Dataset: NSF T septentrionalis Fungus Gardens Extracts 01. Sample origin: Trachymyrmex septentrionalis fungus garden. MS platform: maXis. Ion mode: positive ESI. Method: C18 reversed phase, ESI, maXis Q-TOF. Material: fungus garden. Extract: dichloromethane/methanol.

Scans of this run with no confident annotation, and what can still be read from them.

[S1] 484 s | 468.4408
strong (>30%): 311.2917 368.3521 [C23H46NO2+]
medium (5-30%): 199.1444 253.2034 295.2014 312.2939 328.3165 334.9680 337.2172 369.3540 370.3614 468.4464
weak (<5%): 302.0625 321.1006 329.3349 387.1824 394.3681 [C25H48NO2+ loss of C4H10O] 410.3985 [C26H52NO2+ loss of C3H6O]
Ion formula C29H58NO3+; adduct and structure open. A better scan would help confirm this. Confidence 0.93.

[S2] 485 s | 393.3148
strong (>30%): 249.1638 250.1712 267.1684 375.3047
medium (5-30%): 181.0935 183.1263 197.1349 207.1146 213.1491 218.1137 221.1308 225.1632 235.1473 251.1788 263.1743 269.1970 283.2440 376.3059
Ion formula probably C28H41O+.

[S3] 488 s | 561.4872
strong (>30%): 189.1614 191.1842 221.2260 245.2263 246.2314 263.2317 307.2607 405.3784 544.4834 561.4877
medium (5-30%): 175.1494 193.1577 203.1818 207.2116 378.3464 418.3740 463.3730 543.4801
Ion formula C36H65O4+; adduct and structure open. Much of the strong signal is not assigned to this ion.

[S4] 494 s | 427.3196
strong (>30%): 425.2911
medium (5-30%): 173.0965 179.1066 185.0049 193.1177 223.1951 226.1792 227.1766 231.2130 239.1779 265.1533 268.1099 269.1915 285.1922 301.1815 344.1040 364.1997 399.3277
Ion formula probably C28H43O3+. Much of the strong signal is not assigned to this ion.

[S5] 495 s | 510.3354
strong (>30%): 191.1435 [C13H19O+] 228.0854 343.2046 [C25H27O+]
medium (5-30%): 178.1271 181.0883 [C13H11N+•] 192.1456 223.1469 [C17H19+] 235.1467 265.1607 280.1893 337.2152 [C23H29O2+] 344.2148 [C25H28O+•] 382.2232 382.3056 383.2256 390.2704 409.1631 450.2622
Ion C35H44NO2+, likely [M+NH4]+ of C35H40O2; structure open. A better scan would help confirm this. Confidence 0.80.

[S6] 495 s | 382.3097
strong (>30%): 300.2308 [C20H30NO+ loss of C6H10] 382.3120 [C26H40NO+ precursor]
medium (5-30%): 173.1382 201.0954 227.1852 255.2097 [C19H27+] 301.2287
weak (<5%): 171.1163 [C13H15+] 214.1637 233.1328 236.0669 265.1985 326.2946 330.2304 340.3617
Ion formula probably C26H40NO+. A better scan would help confirm this. Confidence 0.72.
Possible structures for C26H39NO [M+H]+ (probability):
C=C1CC23CCC4C(C)(C(=O)NC5CCCCC5)CCCC4(C)C2=CCC1C3, p=0.12
not listed, p=0.88

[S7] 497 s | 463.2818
strong (>30%): 355.2245 [C21H32NaO3+] 463.2817 [C28H40NaO4+ precursor]
medium (5-30%): 356.2282 373.2310
weak (<5%): 192.9760 315.0272 322.2408 323.1216 350.1973 356.2812 357.2212 429.2675 445.2600 447.2423 447.2831
Ion formula probably C28H40NaO4+. Another ion of the same compound would help confirm this. Confidence 0.81.

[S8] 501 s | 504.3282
strong (>30%): 236.1254 [C11H19NNaO3+] 254.1385 [C13H20NO4+] 332.1765 392.2019 444.3069 [C25H43NNaO4+ loss of C2H4O2] 504.3270 [C27H47NNaO6+ precursor]
medium (5-30%): 191.1268 [C9H19O4+] 204.9690 208.1290 218.1178 [C13H16NO2+] 247.2200 249.1119 [C14H17O4+] 354.2561 [C24H34O2+•] 389.2569 394.1942 442.2913 [C25H41NNaO4+ loss of C2H6O2] 445.3063 502.3108
Ion C27H47NNaO6+, likely [M+Na]+ of C27H47NO6; structure open. A better scan would help confirm this. Confidence 0.89.

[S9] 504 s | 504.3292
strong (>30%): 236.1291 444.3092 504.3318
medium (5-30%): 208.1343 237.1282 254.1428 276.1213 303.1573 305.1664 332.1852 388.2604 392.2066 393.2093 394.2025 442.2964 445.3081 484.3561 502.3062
Ion formula C27H47NNaO6+; adduct and structure open. A better scan would help confirm this.

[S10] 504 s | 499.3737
strong (>30%): 190.1272 236.1248 254.1379 [C13H20NO4+]
medium (5-30%): 190.1530 206.1158 208.1341 209.1379 218.1115 219.1211 235.1197 [C13H17NO3+•] 237.1310 255.1349 [C12H19N2O4+] 297.2099 310.2049 383.3298 434.0710 442.2976 497.3477
Ion C27H51N2O6+, likely [M+NH4]+ of C27H47NO6; structure open. Another ion of the same compound would help confirm this. Confidence 0.84.

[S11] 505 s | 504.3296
strong (>30%): 254.1416 444.3065 [C25H43NNaO4+ loss of C2H4O2] 445.3098 504.3310 [C27H47NNaO6+ precursor]
medium (5-30%): 190.1216 [C12H16NO+] 191.1285 [C9H19O4+] 208.1331 [C12H18NO2+] 218.1152 [C11H17NNaO2+] 234.1113 [C13H16NO3+] 236.1284 [C13H18NO3+] 252.1225 [C13H18NO4+] 303.1609 332.1819 [C17H27NNaO4+] 333.1997 388.2495 392.2022 [C19H31NNaO6+] 446.3048 502.3168
Ion C27H47NNaO6+, likely [M+Na]+ of C27H47NO6; structure open. A better scan would help confirm this. Confidence 0.89.

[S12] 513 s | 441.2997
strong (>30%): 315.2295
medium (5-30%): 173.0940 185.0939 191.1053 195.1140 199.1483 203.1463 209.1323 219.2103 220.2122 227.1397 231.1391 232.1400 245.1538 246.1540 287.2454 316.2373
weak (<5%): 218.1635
Ion formula C28H41O4+; adduct and structure open. A better scan would help confirm this.

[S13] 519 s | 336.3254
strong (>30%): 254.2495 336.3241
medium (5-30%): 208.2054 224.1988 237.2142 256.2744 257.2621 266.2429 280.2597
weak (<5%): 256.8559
Ion formula C22H42NO+; adduct and structure open. A better scan would help confirm this.

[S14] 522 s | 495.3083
strong (>30%): 355.2231 [C21H32NaO3+] 495.3066 [C29H44NaO5+ precursor]
medium (5-30%): 356.2290
weak (<5%): 210.1126 226.1471 231.0971 245.1209 255.2085 303.2076 353.2073 [C21H30NaO3+] 356.3268 357.2337 373.2353 374.2280 376.1976 406.3156 461.0908 493.5150
Ion C29H44NaO5+, likely [M+Na]+ of C29H44O5; structure open. A better scan would help confirm this. Confidence 0.75.

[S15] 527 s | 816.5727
strong (>30%): 184.0740 [C5H15NO4P+] 603.5334 [C39H71O4+] 604.5388
medium (5-30%): 187.1720 232.1057 263.2498 393.1481 412.1613 433.2045 433.3729 493.3215 505.3660 [C27H54O6P+] 541.3413 576.5128 [C33H71NO4P+] 605.5366 758.5132 760.4792 761.4846
Ion formula probably C44H83NO10P+. Likely class: Glycerophospholipids. Confidence 0.83.
Possible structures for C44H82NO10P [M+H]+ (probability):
CCCCCC=CCC=CCCCCCCCC(=O)OC(COC(=O)CCCCCCCCCCCCCCCCC)COP(=O)(O)OCCNC(C)C(=O)O, p=0.09
CCCCCCCCC=CCCCCCCCC(=O)OCC(COP(=O)(O)OCCNC(=O)OCC)OC(=O)CCCCCCCC=CCCCCCCCC, p=0.06
not listed, p=0.85

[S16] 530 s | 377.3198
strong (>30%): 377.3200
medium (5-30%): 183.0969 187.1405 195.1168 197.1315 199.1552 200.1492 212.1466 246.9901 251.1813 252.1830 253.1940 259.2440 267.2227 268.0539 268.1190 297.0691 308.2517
Ion formula probably C28H41+.

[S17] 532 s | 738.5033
strong (>30%): 575.5012 597.4810 599.5013 [C37H68NaO4+] 601.5214
medium (5-30%): 184.0742 332.1805 440.2357 503.4825 [C34H63O2+] 576.5006 577.5118 598.4825 600.5060 602.5212 695.4641 [C37H69NaO8P+ loss of C2H5N] 696.4911 [C37H72NNaO7P+ loss of C2H2O] 697.4770 735.4324 738.5087 [C39H74NNaO8P+ precursor]
Ion formula probably C39H74NNaO8P+. Likely class: Glycerophospholipids. Confidence 0.65.

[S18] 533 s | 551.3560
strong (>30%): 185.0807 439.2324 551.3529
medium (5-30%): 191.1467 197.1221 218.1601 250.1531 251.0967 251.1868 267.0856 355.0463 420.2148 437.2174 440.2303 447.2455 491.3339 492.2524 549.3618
Ion formula probably C29H52NaO8+. A better scan would help confirm this.

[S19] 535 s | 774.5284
strong (>30%): 184.0733 [C5H15NO4P+] 575.5021 [C37H67O4+] 576.5021
medium (5-30%): 209.0566 [C7H14O5P+] 237.1129 [C13H17O4+] 238.2234 239.2353 266.1521 [C11H25NO4P+] 300.2874 337.2937 342.3226 364.2979 369.1965 455.1492 577.5085 589.5140 590.4998 [C33H68NO7+] 771.4893
Probably PS 35:2, C41H76NO10P, as [M+H]+. Confidence 0.89.

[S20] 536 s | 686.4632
strong (>30%): 279.1234 [C15H19O5+] 445.1838 [C24H29O8+]
medium (5-30%): 200.1025 203.1060 [C13H15O2+] 205.1230 [C13H17O2+] 206.1896 [C14H24N+] 219.1728 220.1072 257.2535 280.1344 335.1896 336.1897 365.2882 [C19H41O6+] 428.1704 446.1879 447.1859 575.5022 590.5296
Ion C40H64NO8+, likely [M+NH4]+ of C40H60O8; structure open. A better scan would help confirm this. Confidence 0.85.

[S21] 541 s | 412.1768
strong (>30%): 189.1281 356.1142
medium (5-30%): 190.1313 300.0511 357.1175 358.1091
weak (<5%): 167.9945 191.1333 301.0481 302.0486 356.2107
Likely metal adduct ion. Confidence 0.54.

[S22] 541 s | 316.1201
strong (>30%): 260.0578 [C13H11ClN3O+ loss of C4H8]
medium (5-30%): 189.1190 197.0831 [C10H14ClN2+] 217.0569 218.1580 231.0431 232.0528 [C13H11ClNO+ loss of C4H8N2] 244.0426 261.0641 262.0594 288.0640 301.0927 316.1193 [C17H19ClN3O+ precursor]
weak (<5%): 193.0883 217.0318 219.1942 233.0495 234.0483
Tentatively Bumetrizole, Cc1cc(-n2nc3ccc(Cl)cc3n2)c(O)c(C(C)(C)C)c1 (C17H18ClN3O, [M+H]+). A better scan would help confirm this. Confidence 0.58.
Possible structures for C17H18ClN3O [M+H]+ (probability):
Bumetrizole, Cc1cc(-n2nc3ccc(Cl)cc3n2)c(O)c(C(C)(C)C)c1, p=0.58
not listed, p=0.42

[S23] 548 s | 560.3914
strong (>30%): 448.2664 [C23H39NNaO6+] 560.3908 [C31H55NNaO6+ precursor]
medium (5-30%): 177.0893 [C9H14NaO2+] 236.1252 [C11H19NNaO3+] 336.1431 [C15H23NNaO6+] 449.2677
weak (<5%): 179.0689 208.1331 [C12H18NO2+] 238.1370 254.1369 [C11H21NNaO4+] 276.1200 [C13H19NNaO4+] 281.1711 [C14H26NaO4+] 388.2455 [C21H35NNaO4+] 389.2476 452.2311 461.3032 500.3748 [C31H50NO4+ loss of H5NaO2] 501.3760
Ion C31H55NNaO6+, likely [M+Na]+ of C31H55NO6; structure open. A better scan would help confirm this. Confidence 0.76.

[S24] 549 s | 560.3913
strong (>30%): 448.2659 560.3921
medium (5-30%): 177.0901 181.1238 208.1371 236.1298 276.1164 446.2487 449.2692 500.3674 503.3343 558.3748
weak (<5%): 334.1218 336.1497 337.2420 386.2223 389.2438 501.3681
Ion formula probably C31H55NNaO6+. A better scan would help confirm this.

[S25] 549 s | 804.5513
strong (>30%): 599.5013 621.4869 622.4853 745.4776 [C41H71NaO8P+ loss of C3H9N] 746.4839 804.5516 [C44H80NNaO8P+ precursor]
medium (5-30%): 329.2503 461.2310 [C22H38O8P+] 463.2686 465.2336 600.5128 621.5385 [C39H74O3P+] 623.4996 625.5172 717.4470 [C39H67NaO8P+ loss of C5H13N] 717.4721 [C39H69NNaO7P+•] 718.4541 747.4736
Tentatively the lipid PC 36:4 (C44H80NO8P, [M+Na]+). Confidence 0.53.
